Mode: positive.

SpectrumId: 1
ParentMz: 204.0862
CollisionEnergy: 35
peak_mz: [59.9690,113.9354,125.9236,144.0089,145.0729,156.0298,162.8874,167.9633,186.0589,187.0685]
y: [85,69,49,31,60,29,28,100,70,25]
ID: Tentative composition C8H14NO5+. This ion alone may not settle the call. Much of the strong signal is not assigned to this ion. Elutes at 1190 s.

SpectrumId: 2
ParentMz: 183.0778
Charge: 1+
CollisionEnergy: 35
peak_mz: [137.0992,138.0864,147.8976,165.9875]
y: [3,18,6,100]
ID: Tentative composition C6H16O4P+. Much of the strong signal is not assigned to this ion. The spectrum may be mixed. Elutes at 1196 s.

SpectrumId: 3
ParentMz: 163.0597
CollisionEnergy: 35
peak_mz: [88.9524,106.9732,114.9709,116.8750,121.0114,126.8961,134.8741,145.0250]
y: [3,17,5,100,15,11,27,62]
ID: Tentative composition C6H11O5+. A better scan would help confirm this. Much of the strong signal is not assigned to this ion. Elutes at 1206 s.

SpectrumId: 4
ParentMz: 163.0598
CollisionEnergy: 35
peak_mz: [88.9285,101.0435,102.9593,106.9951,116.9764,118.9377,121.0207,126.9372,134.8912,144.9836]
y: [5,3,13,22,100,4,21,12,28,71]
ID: Tentative composition C6H11O5+. A better scan would help confirm this. Much of the strong signal is not assigned to this ion. The spectrum may be mixed. Elutes at 1209 s.

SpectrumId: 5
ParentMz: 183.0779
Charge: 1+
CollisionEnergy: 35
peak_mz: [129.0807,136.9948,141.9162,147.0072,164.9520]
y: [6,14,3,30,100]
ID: Tentative composition C6H16O4P+. Much of the strong signal is not assigned to this ion. The spectrum may be mixed. Elutes at 1214 s.

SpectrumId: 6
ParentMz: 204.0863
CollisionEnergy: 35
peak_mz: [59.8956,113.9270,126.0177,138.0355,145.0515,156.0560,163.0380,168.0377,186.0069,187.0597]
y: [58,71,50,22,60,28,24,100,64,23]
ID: Neutral losses: NH3 to 187.0597. No formula scored well. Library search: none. Elutes at 1214 s.

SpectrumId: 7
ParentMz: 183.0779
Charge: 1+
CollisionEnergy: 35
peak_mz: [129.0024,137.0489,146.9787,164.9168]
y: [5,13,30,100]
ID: Tentative composition C6H16O4P+. Much of the strong signal is not assigned to this ion. The spectrum may be mixed. Elutes at 1216 s.

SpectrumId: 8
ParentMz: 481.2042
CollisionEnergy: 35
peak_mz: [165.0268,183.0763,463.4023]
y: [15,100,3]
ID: No formula scored well. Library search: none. The spectrum may be mixed. Elutes at 1219 s.

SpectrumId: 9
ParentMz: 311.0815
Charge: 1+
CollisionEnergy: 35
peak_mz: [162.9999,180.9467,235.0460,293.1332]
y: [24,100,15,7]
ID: Tentative composition C12H15N4O4S+. A better scan would help confirm this. Much of the strong signal is not assigned to this ion. Elutes at 1229 s.

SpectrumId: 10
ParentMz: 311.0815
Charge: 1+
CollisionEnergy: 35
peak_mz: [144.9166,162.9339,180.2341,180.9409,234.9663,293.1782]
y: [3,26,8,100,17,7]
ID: Tentative composition C12H15N4O4S+. A better scan would help confirm this. Much of the strong signal is not assigned to this ion. Elutes at 1230 s.

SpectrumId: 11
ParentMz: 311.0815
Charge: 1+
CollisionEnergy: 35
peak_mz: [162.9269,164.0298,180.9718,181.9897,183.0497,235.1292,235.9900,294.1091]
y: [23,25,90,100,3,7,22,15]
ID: Tentative composition C12H15N4O4S+. A better scan would help confirm this. Elutes at 1233 s.

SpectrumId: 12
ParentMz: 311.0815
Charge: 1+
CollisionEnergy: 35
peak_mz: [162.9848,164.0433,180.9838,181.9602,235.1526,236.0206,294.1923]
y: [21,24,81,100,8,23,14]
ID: Tentative composition C12H15N4O4S+. A better scan would help confirm this. Much of the strong signal is not assigned to this ion. Elutes at 1234 s.

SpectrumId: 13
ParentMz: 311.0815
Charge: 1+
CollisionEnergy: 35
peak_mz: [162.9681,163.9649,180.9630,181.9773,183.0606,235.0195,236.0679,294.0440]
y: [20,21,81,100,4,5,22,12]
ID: Tentative composition C12H15N4O4S+. A better scan would help confirm this. Elutes at 1236 s.

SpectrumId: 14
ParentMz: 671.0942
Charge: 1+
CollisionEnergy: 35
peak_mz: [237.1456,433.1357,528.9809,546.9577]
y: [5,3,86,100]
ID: Likely inorganic or metal-containing ion. Elutes at 1236 s.

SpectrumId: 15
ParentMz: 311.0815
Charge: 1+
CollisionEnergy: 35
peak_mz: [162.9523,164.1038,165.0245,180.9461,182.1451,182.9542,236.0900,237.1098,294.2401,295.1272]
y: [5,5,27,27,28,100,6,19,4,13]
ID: Tentative composition C12H15N4O4S+. A better scan would help confirm this. Much of the strong signal is not assigned to this ion. Elutes at 1237 s.

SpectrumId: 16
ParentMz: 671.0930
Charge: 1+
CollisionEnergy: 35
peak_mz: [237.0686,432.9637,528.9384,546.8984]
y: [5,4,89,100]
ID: Likely inorganic or metal-containing ion. Elutes at 1238 s.

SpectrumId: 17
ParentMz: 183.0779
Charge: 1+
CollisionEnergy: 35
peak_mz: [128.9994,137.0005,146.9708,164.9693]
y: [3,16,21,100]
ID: Tentative composition C6H16O4P+. Much of the strong signal is not assigned to this ion. The spectrum may be mixed. Elutes at 1239 s.

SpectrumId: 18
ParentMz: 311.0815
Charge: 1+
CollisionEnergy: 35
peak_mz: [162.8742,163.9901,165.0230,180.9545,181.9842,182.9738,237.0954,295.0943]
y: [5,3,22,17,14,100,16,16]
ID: Tentative composition C12H15N4O4S+. A better scan would help confirm this. Elutes at 1239 s.
Annotated peaks: 165.0230 = C6H5N4S+

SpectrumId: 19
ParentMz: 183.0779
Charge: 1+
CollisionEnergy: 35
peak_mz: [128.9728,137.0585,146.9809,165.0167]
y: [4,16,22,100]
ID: Tentative composition C6H16O4P+. Much of the strong signal is not assigned to this ion. The spectrum may be mixed. Elutes at 1240 s.

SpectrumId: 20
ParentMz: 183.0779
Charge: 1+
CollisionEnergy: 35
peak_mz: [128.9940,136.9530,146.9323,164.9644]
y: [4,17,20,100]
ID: Tentative composition C6H16O4P+. Much of the strong signal is not assigned to this ion. The spectrum may be mixed. Elutes at 1243 s.

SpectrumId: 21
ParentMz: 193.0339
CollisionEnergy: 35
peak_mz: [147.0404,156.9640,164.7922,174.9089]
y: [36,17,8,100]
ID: Tentative composition C6H9O7+. A better scan would help confirm this. Much of the strong signal is not assigned to this ion. The spectrum may be mixed. Elutes at 1246 s.

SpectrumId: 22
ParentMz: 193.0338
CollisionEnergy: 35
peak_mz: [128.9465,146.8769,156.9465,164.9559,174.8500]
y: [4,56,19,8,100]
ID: Likely inorganic or metal-containing ion. The spectrum may be mixed. Elutes at 1247 s.

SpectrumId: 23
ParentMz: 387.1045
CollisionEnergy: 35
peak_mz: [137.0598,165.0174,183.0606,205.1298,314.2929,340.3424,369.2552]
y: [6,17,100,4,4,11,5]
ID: No formula scored well. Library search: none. Elutes at 1262 s.

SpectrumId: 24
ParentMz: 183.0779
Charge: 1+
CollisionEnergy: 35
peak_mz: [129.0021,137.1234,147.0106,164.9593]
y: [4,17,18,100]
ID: Tentative composition C6H16O4P+. Much of the strong signal is not assigned to this ion. The spectrum may be mixed. Elutes at 1266 s.

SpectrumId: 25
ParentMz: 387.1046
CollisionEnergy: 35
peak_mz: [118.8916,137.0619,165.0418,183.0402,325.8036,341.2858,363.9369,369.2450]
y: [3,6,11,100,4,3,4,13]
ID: Tentative formulas, best first: C15H19N2O10+ (score 0.11, explains 40%). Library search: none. Elutes at 1266 s.

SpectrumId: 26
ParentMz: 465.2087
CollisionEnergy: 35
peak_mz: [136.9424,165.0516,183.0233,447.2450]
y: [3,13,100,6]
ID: Tentative formulas, best first: C22H34NaO9+ (score 0.27, explains 62%). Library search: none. Elutes at 1273 s.

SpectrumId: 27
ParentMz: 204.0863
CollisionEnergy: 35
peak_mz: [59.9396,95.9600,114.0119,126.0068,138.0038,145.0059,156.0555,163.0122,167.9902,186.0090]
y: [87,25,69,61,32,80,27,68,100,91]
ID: Tentative composition C8H14NO5+. This ion alone may not settle the call. Much of the strong signal is not assigned to this ion. Elutes at 1281 s.

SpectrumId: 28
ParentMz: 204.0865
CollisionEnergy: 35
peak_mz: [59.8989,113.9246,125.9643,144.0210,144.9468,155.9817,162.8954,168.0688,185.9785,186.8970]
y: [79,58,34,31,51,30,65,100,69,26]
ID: Tentative composition C8H14NO5+. This ion alone may not settle the call. Much of the strong signal is not assigned to this ion. Elutes at 1283 s.

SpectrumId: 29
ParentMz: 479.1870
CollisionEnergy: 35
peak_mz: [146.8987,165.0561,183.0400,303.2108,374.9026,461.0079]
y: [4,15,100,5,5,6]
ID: No formula scored well. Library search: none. Elutes at 1283 s.

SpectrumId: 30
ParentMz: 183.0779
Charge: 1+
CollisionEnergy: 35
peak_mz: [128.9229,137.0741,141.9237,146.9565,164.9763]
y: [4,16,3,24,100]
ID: Tentative composition C6H16O4P+. Much of the strong signal is not assigned to this ion. The spectrum may be mixed. Elutes at 1288 s.

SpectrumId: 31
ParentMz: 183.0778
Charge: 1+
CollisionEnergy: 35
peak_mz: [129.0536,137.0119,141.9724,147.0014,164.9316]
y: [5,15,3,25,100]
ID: Tentative composition C6H16O4P+. A better scan would help confirm this. Much of the strong signal is not assigned to this ion. The spectrum may be mixed. Elutes at 1290 s.

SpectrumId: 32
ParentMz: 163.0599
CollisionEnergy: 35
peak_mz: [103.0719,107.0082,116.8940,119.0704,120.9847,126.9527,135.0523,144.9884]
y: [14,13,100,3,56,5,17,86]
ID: Tentative composition C6H11O5+. A better scan would help confirm this. Much of the strong signal is not assigned to this ion. Elutes at 1291 s.

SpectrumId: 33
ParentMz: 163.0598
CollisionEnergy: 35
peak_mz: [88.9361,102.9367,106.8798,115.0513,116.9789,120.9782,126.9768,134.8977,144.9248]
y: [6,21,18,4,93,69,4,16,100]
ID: Tentative composition C6H11O5+. A better scan would help confirm this. Much of the strong signal is not assigned to this ion. The spectrum may be mixed. Elutes at 1293 s.

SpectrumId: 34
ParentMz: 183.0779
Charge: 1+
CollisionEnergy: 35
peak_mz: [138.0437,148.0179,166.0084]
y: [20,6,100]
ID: Tentative composition C6H16O4P+. Much of the strong signal is not assigned to this ion. The spectrum may be mixed. Elutes at 1295 s.

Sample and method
Listed for the study as a whole: Petroselinum crispum, blank sample
MS platform: LTQ-FT (Thermo Fisher Scientific)
Sample: organism: Petroselinum crispum; treatment: greenhouse grown, 15N labeled; cultivar: Paramount; tissue: shoot
Study: LC-MS analysis of parsley
Repository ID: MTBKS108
